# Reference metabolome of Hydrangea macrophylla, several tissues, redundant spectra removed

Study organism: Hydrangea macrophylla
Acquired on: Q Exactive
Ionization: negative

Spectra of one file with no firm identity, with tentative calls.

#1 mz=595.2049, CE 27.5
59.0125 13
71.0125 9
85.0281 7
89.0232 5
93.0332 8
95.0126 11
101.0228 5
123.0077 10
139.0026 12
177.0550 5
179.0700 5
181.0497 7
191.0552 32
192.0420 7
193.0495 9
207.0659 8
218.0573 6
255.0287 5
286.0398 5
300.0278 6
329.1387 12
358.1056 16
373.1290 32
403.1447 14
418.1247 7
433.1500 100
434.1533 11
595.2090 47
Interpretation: Tentative formulas, best first: C29H31N4O10- (score 0.09, explains 96%). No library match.

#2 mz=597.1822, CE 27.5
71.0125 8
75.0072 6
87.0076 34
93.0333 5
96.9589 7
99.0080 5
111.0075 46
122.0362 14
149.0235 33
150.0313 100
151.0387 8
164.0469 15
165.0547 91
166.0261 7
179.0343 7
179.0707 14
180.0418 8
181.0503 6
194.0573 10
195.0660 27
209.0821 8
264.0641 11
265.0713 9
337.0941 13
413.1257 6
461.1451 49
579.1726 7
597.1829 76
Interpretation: Fragments with one fitting formula: 166.0261 C6H4N3O3-, 150.0313 C6H4N3O2-, 122.0362 C5H4N3O-. No formula scored well. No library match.

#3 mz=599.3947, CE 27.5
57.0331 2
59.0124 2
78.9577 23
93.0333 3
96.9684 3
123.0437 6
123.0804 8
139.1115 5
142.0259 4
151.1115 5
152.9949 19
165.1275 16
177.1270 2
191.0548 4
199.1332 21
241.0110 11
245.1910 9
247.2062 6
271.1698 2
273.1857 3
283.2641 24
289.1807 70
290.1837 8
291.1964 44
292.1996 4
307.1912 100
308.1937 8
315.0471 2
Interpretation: Tentative composition C36H55O7-.

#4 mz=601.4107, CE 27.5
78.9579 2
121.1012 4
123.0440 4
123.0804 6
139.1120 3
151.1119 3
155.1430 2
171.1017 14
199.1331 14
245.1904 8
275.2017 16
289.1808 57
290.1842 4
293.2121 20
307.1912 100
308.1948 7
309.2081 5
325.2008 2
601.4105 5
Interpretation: Tentative composition C36H57O7-.

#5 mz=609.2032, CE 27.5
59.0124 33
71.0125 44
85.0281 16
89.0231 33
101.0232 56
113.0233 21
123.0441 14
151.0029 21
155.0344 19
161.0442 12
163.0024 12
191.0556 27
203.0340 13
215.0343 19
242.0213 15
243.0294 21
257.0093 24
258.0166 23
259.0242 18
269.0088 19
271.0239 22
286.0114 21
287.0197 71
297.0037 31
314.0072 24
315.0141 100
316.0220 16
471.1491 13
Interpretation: Tentative formulas, best first: C19H38N4O16P- (score 0.12, explains 100%). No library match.

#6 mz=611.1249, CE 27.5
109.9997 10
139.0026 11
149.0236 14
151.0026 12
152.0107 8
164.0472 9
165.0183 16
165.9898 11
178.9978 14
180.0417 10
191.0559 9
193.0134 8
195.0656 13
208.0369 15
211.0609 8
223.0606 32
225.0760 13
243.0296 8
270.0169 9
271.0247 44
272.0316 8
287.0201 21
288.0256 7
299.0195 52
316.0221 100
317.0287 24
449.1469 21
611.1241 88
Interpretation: Neutral losses: C12H20O10 to 287.0201. Tentative formulas, best first: C20H28N4O16P- (score 0.16, explains 100%). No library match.

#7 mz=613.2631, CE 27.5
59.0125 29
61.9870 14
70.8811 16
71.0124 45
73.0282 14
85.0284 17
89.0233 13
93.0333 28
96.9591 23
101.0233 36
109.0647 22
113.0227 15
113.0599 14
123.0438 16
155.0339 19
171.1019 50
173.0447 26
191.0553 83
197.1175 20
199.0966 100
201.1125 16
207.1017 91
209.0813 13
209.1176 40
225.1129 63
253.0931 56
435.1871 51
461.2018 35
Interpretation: Tentative formulas, best first: C27H42N4O10P- (score 0.09, explains 96%). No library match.

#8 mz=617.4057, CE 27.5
57.0332 4
78.9576 14
83.0490 6
84.0204 4
97.0643 4
123.0440 5
123.0805 9
125.0961 14
137.0962 15
139.1117 6
142.0258 5
151.1117 5
152.9951 11
155.1069 8
171.1020 20
199.1335 18 C11H19O3-
209.1174 9
245.1916 11 C17H25O-
255.2311 4
289.1807 64 C18H25O3-
290.1830 5
291.1964 36 C18H27O3-
292.1990 4
307.1913 100
308.1949 8
309.2071 60 C18H29O4-
325.2003 10
381.1306 6
Interpretation: Tentative composition C36H57O8-. Estimated probability 0.81.

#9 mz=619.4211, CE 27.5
123.0437 4
123.0807 6
133.0285 16
134.0360 3
135.0440 3
139.1115 4
151.1119 7
153.0908 3
161.0234 49
171.1016 4
177.1271 5
199.1328 11
221.1173 3
245.1904 4
247.2074 7 C17H27O-
249.2216 3
289.1805 36
290.1843 3
291.1964 97 C18H27O3-
292.2003 6
293.2121 47 C18H29O3-
294.2156 4
307.1913 52 C18H27O4-
308.1942 5
309.2068 100
310.2100 9
311.2226 76 C18H31O4-
312.2258 6
Interpretation: Tentative composition C36H59O8-. Estimated probability 0.83.

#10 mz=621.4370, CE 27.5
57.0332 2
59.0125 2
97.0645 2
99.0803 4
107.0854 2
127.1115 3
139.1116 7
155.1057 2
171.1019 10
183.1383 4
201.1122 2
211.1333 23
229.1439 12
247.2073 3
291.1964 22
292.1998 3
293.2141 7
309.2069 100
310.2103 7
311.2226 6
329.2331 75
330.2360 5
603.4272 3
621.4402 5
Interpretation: Composition C36H61O8-; not identified further.

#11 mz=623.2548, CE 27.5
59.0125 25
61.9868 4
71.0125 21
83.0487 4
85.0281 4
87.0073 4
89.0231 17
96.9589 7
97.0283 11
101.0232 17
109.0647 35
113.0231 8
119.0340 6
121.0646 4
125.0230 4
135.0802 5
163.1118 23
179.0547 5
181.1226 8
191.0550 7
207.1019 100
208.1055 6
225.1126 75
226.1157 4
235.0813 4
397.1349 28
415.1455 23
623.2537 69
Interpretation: Tentative formulas, best first: C32H39N4O7S- (score 0.14, explains 94%). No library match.

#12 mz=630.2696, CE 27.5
58.0284 5
59.0125 5
71.0125 7
74.0234 12
85.0282 4
86.0235 5
87.0550 3
89.0231 7
99.0552 10
101.0232 3
128.0343 30
135.0553 2
141.0660 2
143.0452 41
146.0447 4
153.0660 3
160.0064 11
167.0455 3
177.0330 4
179.0454 8
191.0554 10
210.0876 9
254.0780 10
272.0887 17
288.0662 7 C10H14N3O5S-
306.0764 100 C10H16N3O6S-
307.0790 6
571.1578 4
Interpretation: Ion C28H44N3O11S-, likely [M-H]- of C28H45N3O11S; structure open. Class: Carboxylic acids and derivatives. Estimated probability 0.80.

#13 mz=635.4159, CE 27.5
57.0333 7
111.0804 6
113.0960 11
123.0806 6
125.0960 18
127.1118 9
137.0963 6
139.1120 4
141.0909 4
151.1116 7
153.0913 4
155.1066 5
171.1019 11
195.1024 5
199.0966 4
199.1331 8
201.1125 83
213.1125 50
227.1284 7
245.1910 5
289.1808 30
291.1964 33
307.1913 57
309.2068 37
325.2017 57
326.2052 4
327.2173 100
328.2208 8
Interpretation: Composition C36H59O9-; not identified further.

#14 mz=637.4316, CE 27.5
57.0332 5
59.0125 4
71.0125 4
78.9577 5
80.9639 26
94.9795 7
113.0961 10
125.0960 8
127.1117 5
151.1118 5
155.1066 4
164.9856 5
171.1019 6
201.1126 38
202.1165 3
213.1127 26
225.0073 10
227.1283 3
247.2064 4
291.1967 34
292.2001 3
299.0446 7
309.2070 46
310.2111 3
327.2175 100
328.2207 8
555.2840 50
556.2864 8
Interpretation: Composition C36H61O9-; not identified further.

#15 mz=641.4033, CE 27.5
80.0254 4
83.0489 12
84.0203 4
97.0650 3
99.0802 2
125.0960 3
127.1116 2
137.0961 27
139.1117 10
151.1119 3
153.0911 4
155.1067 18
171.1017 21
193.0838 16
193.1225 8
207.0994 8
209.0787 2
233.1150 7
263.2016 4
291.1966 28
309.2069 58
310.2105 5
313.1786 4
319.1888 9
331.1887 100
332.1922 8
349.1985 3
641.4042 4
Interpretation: No formula scored well. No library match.

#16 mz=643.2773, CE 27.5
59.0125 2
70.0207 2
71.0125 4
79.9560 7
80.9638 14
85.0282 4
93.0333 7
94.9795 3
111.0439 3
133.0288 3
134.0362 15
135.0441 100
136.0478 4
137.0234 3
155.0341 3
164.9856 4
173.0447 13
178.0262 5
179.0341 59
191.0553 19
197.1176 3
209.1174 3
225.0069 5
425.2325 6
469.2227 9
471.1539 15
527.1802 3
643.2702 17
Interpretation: Tentative formulas, best first: C35H39N4O8- (score 0.13, explains 82%). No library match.

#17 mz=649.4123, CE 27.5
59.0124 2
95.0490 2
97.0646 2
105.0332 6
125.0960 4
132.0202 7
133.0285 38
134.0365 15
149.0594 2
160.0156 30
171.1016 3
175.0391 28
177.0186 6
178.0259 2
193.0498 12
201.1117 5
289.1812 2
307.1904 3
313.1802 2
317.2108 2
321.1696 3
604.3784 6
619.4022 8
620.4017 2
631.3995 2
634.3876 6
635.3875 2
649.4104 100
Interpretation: Neutral losses: CH2O to 619.4022. Tentative formulas, best first: C41H53N4O3- (score 0.13, explains 86%). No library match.

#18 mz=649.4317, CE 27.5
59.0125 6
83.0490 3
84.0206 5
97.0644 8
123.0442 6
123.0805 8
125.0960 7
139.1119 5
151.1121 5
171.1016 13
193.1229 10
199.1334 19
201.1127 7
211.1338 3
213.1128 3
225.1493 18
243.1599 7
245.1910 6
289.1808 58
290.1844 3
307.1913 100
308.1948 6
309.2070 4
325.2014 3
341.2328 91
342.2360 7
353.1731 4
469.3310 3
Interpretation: Composition C37H61O9-; not identified further.

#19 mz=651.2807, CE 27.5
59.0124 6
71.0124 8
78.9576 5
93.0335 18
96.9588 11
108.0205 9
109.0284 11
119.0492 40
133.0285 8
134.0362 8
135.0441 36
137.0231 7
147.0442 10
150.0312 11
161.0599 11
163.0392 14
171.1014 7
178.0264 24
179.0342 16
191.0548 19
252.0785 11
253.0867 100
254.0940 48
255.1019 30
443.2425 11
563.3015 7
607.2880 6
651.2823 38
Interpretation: Fragments with one fitting formula: 150.0312 C6H4N3O2-, 108.0205 C4H2N3O-. No formula scored well. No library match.
